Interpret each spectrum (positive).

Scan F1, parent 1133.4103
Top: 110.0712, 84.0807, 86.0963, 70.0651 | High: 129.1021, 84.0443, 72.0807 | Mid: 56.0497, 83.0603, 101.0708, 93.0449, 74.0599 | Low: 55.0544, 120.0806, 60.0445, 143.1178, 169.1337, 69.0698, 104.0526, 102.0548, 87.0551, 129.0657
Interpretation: By mass alone: 169.1337 C9H17N2O+, 143.1178 C7H15N2O+, 110.0712 C5H8N3+, 102.0548 C4H8NO2+, 101.0708 C4H9N2O+, 93.0449 C5H5N2+, 87.0551 C3H7N2O+, 86.0963 C5H12N+, 84.0807 C5H10N+, 84.0443 C4H6NO+, 83.0603 C4H7N2+, 74.0599 C3H8NO+, 72.0807 C4H10N+, 70.0651 C4H8N+, 69.0698 C5H9+, 60.0445 C2H6NO+, 56.0497 C3H6N+, 55.0544 C4H7+. RT 4.6 min.

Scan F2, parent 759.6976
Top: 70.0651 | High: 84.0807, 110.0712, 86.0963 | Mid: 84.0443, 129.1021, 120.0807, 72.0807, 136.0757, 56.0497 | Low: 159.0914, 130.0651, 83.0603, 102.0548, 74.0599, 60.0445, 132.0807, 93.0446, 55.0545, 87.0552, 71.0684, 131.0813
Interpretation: By mass alone: 159.0914 C10H11N2+, 136.0757 C8H10NO+, 132.0807 C9H10N+, 130.0651 C9H8N+, 110.0712 C5H8N3+, 102.0548 C4H8NO2+, 93.0446 C5H5N2+, 86.0963 C5H12N+, 84.0807 C5H10N+, 84.0443 C4H6NO+, 83.0603 C4H7N2+, 74.0599 C3H8NO+, 72.0807 C4H10N+, 70.0651 C4H8N+, 60.0445 C2H6NO+, 56.0497 C3H6N+, 55.0545 C4H7+. RT 4.8 min.

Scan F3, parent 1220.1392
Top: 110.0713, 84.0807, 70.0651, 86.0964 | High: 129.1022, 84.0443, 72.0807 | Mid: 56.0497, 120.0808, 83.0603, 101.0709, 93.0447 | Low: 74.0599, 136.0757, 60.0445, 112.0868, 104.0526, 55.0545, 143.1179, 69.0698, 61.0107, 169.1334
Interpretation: By mass alone: 169.1334 C9H17N2O+, 143.1179 C7H15N2O+, 136.0757 C8H10NO+, 112.0868 C5H10N3+, 110.0713 C5H8N3+, 101.0709 C4H9N2O+, 93.0447 C5H5N2+, 86.0964 C5H12N+, 84.0807 C5H10N+, 84.0443 C4H6NO+, 83.0603 C4H7N2+, 74.0599 C3H8NO+, 72.0807 C4H10N+, 70.0651 C4H8N+, 69.0698 C5H9+, 60.0445 C2H6NO+, 56.0497 C3H6N+, 55.0545 C4H7+. RT 4.8 min.

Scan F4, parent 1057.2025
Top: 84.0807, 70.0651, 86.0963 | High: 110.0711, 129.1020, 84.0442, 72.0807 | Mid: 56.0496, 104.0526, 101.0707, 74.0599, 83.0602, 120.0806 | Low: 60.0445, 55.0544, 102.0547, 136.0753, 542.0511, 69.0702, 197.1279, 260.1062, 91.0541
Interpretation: By mass alone: 136.0753 C8H10NO+, 110.0711 C5H8N3+, 102.0547 C4H8NO2+, 101.0707 C4H9N2O+, 91.0541 C7H7+, 86.0963 C5H12N+, 84.0807 C5H10N+, 84.0442 C4H6NO+, 83.0602 C4H7N2+, 74.0599 C3H8NO+, 72.0807 C4H10N+, 70.0651 C4H8N+, 69.0702 C5H9+, 60.0445 C2H6NO+, 56.0496 C3H6N+, 55.0544 C4H7+. RT 4.7 min.

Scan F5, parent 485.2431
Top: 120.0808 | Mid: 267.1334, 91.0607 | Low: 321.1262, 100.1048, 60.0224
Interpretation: Candidate ion formulas, none certain: C30H33N2O4+, score 0.47. RT 4.8 min.

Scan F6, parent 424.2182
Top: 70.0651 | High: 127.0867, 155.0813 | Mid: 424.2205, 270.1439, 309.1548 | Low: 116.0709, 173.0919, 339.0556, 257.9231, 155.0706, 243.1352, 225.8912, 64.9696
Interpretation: Likely NCC(=O)N1CCCC1C(=O)N1CCCC1C(=O)NCC(=O)N1CCCC1C(=O)O or a close isomer (C19H29N5O6, [M+H]+). Class: Polypeptides. RT 3.1 min.
Annotated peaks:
- 70.0651 C4H8N+
- 116.0709 C5H10NO2+
- 127.0867 C6H11N2O+
- 155.0706 C8H11O3+
- 155.0813 C7H11N2O2+
- 173.0919 C7H13N2O3+
- 270.1439 C12H20N3O4+
- 309.1548 C14H21N4O4+
- 424.2205 C19H30N5O6+ precursor
Candidates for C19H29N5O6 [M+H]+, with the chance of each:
- NCC(=O)N1CCCC1C(=O)N1CCCC1C(=O)NCC(=O)N1CCCC1C(=O)O 75%
- NCC(=O)N1CCCC1C(=O)N1CCCC1C(=O)N1CCCC1C(=O)NCC(=O)O 4%
- something else 21%

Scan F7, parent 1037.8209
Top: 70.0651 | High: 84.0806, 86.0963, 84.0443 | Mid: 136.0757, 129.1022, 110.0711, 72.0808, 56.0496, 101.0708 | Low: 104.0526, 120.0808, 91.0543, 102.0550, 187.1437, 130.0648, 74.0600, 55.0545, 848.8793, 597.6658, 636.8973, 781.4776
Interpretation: By mass alone: 136.0757 C8H10NO+, 130.0648 C9H8N+, 110.0711 C5H8N3+, 102.0550 C4H8NO2+, 101.0708 C4H9N2O+, 91.0543 C7H7+, 86.0963 C5H12N+, 84.0806 C5H10N+, 84.0443 C4H6NO+, 72.0808 C4H10N+, 70.0651 C4H8N+, 56.0496 C3H6N+. RT 4.7 min.

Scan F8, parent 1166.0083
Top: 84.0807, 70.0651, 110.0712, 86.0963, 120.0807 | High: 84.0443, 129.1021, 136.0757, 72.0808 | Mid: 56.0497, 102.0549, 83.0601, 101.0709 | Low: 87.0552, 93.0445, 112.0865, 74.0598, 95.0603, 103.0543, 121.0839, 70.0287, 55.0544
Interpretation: By mass alone: 136.0757 C8H10NO+, 112.0865 C5H10N3+, 110.0712 C5H8N3+, 103.0543 C8H7+, 102.0549 C4H8NO2+, 101.0709 C4H9N2O+, 95.0603 C5H7N2+, 93.0445 C5H5N2+, 87.0552 C3H7N2O+, 86.0963 C5H12N+, 84.0807 C5H10N+, 84.0443 C4H6NO+, 83.0601 C4H7N2+, 74.0598 C3H8NO+, 72.0808 C4H10N+, 70.0651 C4H8N+, 70.0287 C3H4NO+, 56.0497 C3H6N+, 55.0544 C4H7+. RT 4.8 min.

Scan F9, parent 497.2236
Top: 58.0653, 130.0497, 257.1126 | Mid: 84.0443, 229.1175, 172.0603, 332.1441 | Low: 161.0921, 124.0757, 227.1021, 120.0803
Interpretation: By mass alone: 172.0603 C7H10NO4+, 161.0921 C6H13N2O3+, 130.0497 C5H8NO3+, 124.0757 C7H10NO+, 84.0443 C4H6NO+, 58.0653 C3H8N+. Candidate ion formulas, none certain: C22H33N4O9+, score 0.24. RT 1.7 min.

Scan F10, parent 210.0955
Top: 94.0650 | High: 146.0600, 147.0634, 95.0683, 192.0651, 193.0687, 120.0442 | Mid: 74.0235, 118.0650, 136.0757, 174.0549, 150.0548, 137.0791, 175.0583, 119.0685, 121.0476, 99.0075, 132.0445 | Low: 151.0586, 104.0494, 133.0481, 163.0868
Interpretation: Best structure, with high confidence: Kynurenine, Nc1ccccc1C(=O)CC(N)C(=O)O (C10H12N2O3, [M+H]+). Class: Organooxygen compounds. The selected precursor is its M+1 isotope peak. RT 1.3 min.

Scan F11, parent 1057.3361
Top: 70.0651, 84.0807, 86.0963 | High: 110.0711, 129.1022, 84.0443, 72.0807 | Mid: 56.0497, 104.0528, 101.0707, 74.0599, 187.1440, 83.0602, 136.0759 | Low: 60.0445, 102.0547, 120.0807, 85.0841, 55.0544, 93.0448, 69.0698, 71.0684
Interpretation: By mass alone: 136.0759 C8H10NO+, 110.0711 C5H8N3+, 102.0547 C4H8NO2+, 101.0707 C4H9N2O+, 93.0448 C5H5N2+, 86.0963 C5H12N+, 84.0807 C5H10N+, 84.0443 C4H6NO+, 83.0602 C4H7N2+, 74.0599 C3H8NO+, 72.0807 C4H10N+, 70.0651 C4H8N+, 69.0698 C5H9+, 60.0445 C2H6NO+, 56.0497 C3H6N+, 55.0544 C4H7+. RT 4.7 min.

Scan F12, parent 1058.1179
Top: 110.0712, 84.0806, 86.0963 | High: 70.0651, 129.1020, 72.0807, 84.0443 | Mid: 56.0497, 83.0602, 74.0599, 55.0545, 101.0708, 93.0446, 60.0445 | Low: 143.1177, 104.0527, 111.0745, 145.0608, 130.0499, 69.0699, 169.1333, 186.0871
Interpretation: By mass alone: 169.1333 C9H17N2O+, 145.0608 C5H9N2O3+, 143.1177 C7H15N2O+, 130.0499 C5H8NO3+, 110.0712 C5H8N3+, 101.0708 C4H9N2O+, 93.0446 C5H5N2+, 86.0963 C5H12N+, 84.0806 C5H10N+, 84.0443 C4H6NO+, 83.0602 C4H7N2+, 74.0599 C3H8NO+, 72.0807 C4H10N+, 70.0651 C4H8N+, 69.0699 C5H9+, 60.0445 C2H6NO+, 56.0497 C3H6N+, 55.0545 C4H7+. RT 4.2 min.

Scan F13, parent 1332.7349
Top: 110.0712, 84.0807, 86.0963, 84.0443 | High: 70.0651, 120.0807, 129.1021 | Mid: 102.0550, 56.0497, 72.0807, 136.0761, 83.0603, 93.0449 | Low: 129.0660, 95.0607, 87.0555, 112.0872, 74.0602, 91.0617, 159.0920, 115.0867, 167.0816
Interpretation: By mass alone: 167.0816 C8H11N2O2+, 159.0920 C10H11N2+, 136.0761 C8H10NO+, 129.0660 C5H9N2O2+, 115.0867 C5H11N2O+, 110.0712 C5H8N3+, 102.0550 C4H8NO2+, 95.0607 C5H7N2+, 93.0449 C5H5N2+, 87.0555 C3H7N2O+, 86.0963 C5H12N+, 84.0807 C5H10N+, 84.0443 C4H6NO+, 83.0603 C4H7N2+, 74.0602 C3H8NO+, 72.0807 C4H10N+, 70.0651 C4H8N+, 56.0497 C3H6N+. RT 4.8 min.

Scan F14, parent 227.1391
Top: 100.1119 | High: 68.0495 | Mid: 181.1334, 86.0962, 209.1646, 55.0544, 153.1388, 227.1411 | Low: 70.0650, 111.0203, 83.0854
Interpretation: C11H19N2O3+; most likely C11H18N2O3 as [M+H]+. No structure assigned. Class: Carboxylic acids and derivatives. RT 3.4 min.
Annotated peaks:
- 55.0544 C4H7+
- 68.0495 C4H6N+
- 70.0650 C4H8N+
- 83.0854 C6H11+
- 86.0962 C5H12N+
- 100.1119 C6H14N+
- 153.1388 C9H17N2+ loss of C2H2O3
- 181.1334 C10H17N2O+ loss of CH2O2
- 227.1411 C11H19N2O3+ precursor
Candidates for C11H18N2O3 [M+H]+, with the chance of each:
- CCC(C)C(NC(=O)C1CC=CN1)C(=O)O (in silico) 11%
- something else 89%

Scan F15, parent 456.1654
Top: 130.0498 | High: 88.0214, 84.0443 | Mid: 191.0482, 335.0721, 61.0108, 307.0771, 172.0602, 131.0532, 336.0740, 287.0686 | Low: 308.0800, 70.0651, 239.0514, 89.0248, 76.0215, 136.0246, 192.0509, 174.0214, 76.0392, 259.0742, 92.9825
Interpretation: Tentative composition C17H26N7O6S+. Class: Carboxylic acids and derivatives. RT 3.5 min.
Annotated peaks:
- 61.0108 C2H5S+
- 70.0651 C4H8N+
- 76.0215 C2H6NS+
- 76.0392 C2H6NO2+
- 84.0443 C4H6NO+
- 88.0214 C3H6NS+
- 92.9825 CHO5+
- 130.0498 C5H8NO3+
- 172.0602 C7H10NO4+
- 174.0214 C6H8NO3S+
- 259.0742 C10H15N2O4S+
- 287.0686 C11H15N2O5S+
- 307.0771 C11H11N6O5+
- 335.0721 C12H11N6O6+
Candidates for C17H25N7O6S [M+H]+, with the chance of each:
- CN(CSCC(NC(=O)CCC(N)C(=O)O)C(=O)NCC(=O)O)N=Nc1cccnc1 23%
- something else 77%

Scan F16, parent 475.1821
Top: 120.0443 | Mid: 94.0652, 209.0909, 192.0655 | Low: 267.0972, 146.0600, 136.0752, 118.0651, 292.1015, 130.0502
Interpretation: By mass alone: 94.0652 C6H8N+. Candidate ion formulas, none certain: C22H27N4O8+, score 0.11. RT 1.5 min.

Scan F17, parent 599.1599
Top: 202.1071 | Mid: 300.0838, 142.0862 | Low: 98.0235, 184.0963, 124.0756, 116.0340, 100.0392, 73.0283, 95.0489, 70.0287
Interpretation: Tentatively Phosphopantothenic acid, CC(C)(COP(=O)(O)O)C(O)C(=O)NCCC(=O)O (C9H18NO8P, [2M+H]+). Class: Carboxylic acids and derivatives. This ion alone may not settle the call. RT 1.1 min.
Annotated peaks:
- 98.0235 C4H4NO2+
- 116.0340 C4H6NO3+
- 124.0756 C7H10NO+
- 142.0862 C7H12NO2+
- 184.0963 C9H14NO3+
- 202.1071 C9H16NO4+
- 300.0838 C9H19NO8P+

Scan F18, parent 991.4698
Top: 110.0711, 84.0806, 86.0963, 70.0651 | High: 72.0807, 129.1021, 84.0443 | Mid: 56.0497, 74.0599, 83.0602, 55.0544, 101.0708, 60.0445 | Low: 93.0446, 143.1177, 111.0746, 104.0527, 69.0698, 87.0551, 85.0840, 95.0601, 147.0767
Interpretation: By mass alone: 147.0767 C5H11N2O3+, 143.1177 C7H15N2O+, 110.0711 C5H8N3+, 101.0708 C4H9N2O+, 95.0601 C5H7N2+, 93.0446 C5H5N2+, 87.0551 C3H7N2O+, 86.0963 C5H12N+, 84.0806 C5H10N+, 84.0443 C4H6NO+, 83.0602 C4H7N2+, 74.0599 C3H8NO+, 72.0807 C4H10N+, 70.0651 C4H8N+, 69.0698 C5H9+, 60.0445 C2H6NO+, 56.0497 C3H6N+, 55.0544 C4H7+. RT 4.2 min.

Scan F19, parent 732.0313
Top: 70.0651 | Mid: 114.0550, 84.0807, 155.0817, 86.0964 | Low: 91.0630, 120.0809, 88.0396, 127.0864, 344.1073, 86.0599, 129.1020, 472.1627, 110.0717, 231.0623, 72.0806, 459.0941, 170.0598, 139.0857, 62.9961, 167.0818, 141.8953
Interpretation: By mass alone: 155.0817 C7H11N2O2+, 127.0864 C6H11N2O+, 114.0550 C5H8NO2+, 88.0396 C3H6NO2+, 86.0964 C5H12N+, 86.0599 C4H8NO+, 84.0807 C5H10N+, 72.0806 C4H10N+, 70.0651 C4H8N+. RT 4.0 min.

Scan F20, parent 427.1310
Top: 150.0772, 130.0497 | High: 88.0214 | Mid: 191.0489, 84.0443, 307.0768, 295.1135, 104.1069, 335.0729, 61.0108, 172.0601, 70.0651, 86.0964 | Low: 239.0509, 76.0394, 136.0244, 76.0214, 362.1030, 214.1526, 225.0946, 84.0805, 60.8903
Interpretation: Ion formula C14H27N4O7S2+; adduct and structure open. This ion alone may not settle the call. RT 3.5 min.
Annotated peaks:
- 61.0108 C2H5S+
- 70.0651 C4H8N+
- 76.0214 C2H6NS+
- 76.0394 C2H6NO2+
- 84.0443 C4H6NO+
- 86.0964 C5H12N+
- 88.0214 C3H6NS+
- 104.1069 C5H14NO+
- 130.0497 C5H8NO3+
- 172.0601 C7H10NO4+
- 225.0946 C12H17O2S+
- 239.0509 C7H15N2O3S2+
- 295.1135 C11H23N2O3S2+
- 307.0768 C11H19N2O4S2+
- 335.0729 C12H19N2O5S2+ loss of C2H8N2O2

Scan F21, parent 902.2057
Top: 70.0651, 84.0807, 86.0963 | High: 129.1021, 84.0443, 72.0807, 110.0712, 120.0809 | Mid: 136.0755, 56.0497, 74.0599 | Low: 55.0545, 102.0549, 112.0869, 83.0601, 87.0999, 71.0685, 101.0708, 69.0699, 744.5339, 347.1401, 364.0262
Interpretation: By mass alone: 136.0755 C8H10NO+, 112.0869 C5H10N3+, 110.0712 C5H8N3+, 102.0549 C4H8NO2+, 101.0708 C4H9N2O+, 86.0963 C5H12N+, 84.0807 C5H10N+, 84.0443 C4H6NO+, 83.0601 C4H7N2+, 74.0599 C3H8NO+, 72.0807 C4H10N+, 70.0651 C4H8N+, 69.0699 C5H9+, 56.0497 C3H6N+, 55.0545 C4H7+. RT 4.8 min.

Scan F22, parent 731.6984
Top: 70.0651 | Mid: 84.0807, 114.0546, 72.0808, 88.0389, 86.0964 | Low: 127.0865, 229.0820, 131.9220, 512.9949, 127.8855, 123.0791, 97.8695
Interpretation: By mass alone: 127.0865 C6H11N2O+, 114.0546 C5H8NO2+, 88.0389 C3H6NO2+, 86.0964 C5H12N+, 84.0807 C5H10N+, 72.0808 C4H10N+, 70.0651 C4H8N+. RT 4.0 min.

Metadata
Organism or sample type: Mus musculus
Mass spectrometer: Q Exactive
Extract: 70% methanol
Material: liver
Genotype: wild type
Data set: BAAT knockout mouse metabolome
